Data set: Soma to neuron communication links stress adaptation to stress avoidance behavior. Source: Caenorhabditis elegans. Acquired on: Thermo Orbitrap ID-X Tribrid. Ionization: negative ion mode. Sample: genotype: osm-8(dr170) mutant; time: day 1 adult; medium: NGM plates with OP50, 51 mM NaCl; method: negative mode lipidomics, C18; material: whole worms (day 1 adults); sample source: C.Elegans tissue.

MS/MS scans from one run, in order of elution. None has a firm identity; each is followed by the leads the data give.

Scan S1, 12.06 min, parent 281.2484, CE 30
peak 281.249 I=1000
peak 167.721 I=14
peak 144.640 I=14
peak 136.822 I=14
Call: Ion formula C18H33O2-; adduct and structure open. A better scan would help confirm this.

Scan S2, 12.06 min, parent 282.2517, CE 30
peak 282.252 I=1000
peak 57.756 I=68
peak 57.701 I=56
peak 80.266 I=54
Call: Best ion formula, uncertain: C18H33O2-. What was isolated is the M+1 isotope of that ion.

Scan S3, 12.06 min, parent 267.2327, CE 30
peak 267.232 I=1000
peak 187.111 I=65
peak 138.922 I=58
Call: Best ion formula, uncertain: C17H31O2-. A better scan would help confirm this.

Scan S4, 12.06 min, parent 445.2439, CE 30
peak 59.014 I=1000 C2H3O2-
peak 445.246 I=279 C22H37O9- precursor
peak 87.009 I=224 C3H3O3-
peak 97.066 I=224 C6H9O-
peak 269.122 I=177
peak 285.996 I=156
peak 258.089 I=149
peak 210.206 I=140
peak 278.331 I=133
Call: Best ion formula, uncertain: C22H37O9-. A better scan would help confirm this. The spectrum may be mixed.

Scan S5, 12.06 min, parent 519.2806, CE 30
peak 59.014 I=1000 C2H3O2-
peak 97.066 I=417 C6H9O-
peak 116.983 I=400 C3HO5-
peak 57.034 I=367 C3H5O-
Call: Best ion formula, uncertain: C25H43O11-. A better scan would help confirm this. The spectrum may be mixed.

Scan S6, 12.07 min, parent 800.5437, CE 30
peak 267.233 I=1000 C17H31O2-
peak 295.264 I=348 C19H35O2-
peak 800.547 I=222 C43H79NO10P- precursor
peak 268.237 I=47
Call: Best ion formula, uncertain: C43H79NO10P-. A better scan would help confirm this.

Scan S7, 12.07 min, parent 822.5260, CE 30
peak 279.233 I=1000 C18H31O2-
peak 281.248 I=400 C18H33O2-
peak 740.523 I=199
peak 280.235 I=77
peak 478.299 I=62
peak 140.012 I=44
Call: Best ion formula, uncertain: C43H78NNaO10P-. Another ion of the same compound would help confirm this.

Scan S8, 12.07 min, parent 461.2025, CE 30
peak 59.014 I=1000 C2H3O2-
peak 113.061 I=288 C6H9O2-
peak 97.066 I=269 C6H9O-
peak 242.807 I=135
peak 165.119 I=135
peak 290.124 I=135
peak 277.099 I=121
peak 107.984 I=116
Call: Best ion formula, uncertain: C21H33O11-. The spectrum may be mixed.

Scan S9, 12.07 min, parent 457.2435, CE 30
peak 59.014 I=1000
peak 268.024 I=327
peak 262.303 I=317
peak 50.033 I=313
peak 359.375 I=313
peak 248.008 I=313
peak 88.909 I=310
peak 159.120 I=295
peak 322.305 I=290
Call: Best ion formula, uncertain: C23H37O9-. A better scan would help confirm this. Much of the strong signal is not assigned to this ion. The spectrum may be mixed.

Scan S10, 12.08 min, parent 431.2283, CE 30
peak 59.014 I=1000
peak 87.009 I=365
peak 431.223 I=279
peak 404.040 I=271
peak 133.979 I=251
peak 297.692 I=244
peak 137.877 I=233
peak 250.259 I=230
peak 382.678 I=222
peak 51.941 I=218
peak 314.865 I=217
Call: Ion formula C21H35O9-; adduct and structure open. A better scan would help confirm this. Much of the strong signal is not assigned to this ion.

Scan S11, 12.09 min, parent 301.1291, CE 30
peak 59.014 I=1000 C2H3O2-
peak 60.848 I=157
peak 64.716 I=148
peak 126.653 I=136
Call: Best ion formula, uncertain: C14H21O7-. A better scan would help confirm this. The spectrum may be mixed.

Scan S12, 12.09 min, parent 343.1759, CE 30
peak 59.014 I=1000 C2H3O2-
peak 87.009 I=370 C3H3O3-
peak 196.708 I=263
peak 127.223 I=245
peak 150.374 I=227
peak 96.650 I=216
peak 107.399 I=214
Call: Ion formula C17H27O7-; adduct and structure open. The spectrum may be mixed.

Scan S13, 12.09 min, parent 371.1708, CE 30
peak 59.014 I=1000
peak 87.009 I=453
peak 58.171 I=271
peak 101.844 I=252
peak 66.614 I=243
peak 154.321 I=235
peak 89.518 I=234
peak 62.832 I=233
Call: Ion formula C18H27O8-; adduct and structure open. The spectrum may be mixed.

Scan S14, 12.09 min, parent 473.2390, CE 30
peak 59.014 I=1000 C2H3O2-
peak 143.072 I=241 C7H11O3-
peak 195.130 I=200
peak 180.055 I=182
peak 76.028 I=163
Call: Best ion formula, uncertain: C23H37O10-. Another ion of the same compound would help confirm this. The spectrum may be mixed.

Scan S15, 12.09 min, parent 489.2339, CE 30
peak 59.014 I=1000 C2H3O2-
peak 87.009 I=635 C3H3O3-
peak 57.034 I=503 C3H5O-
peak 131.033 I=338
peak 396.702 I=318
Call: Best ion formula, uncertain: C23H37O11-. A better scan would help confirm this. The spectrum may be mixed.

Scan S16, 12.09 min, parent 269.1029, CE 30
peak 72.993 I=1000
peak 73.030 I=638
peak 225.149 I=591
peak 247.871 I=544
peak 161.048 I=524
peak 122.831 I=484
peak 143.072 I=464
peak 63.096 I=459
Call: Best ion formula, uncertain: C13H17O6-. The spectrum may be mixed.
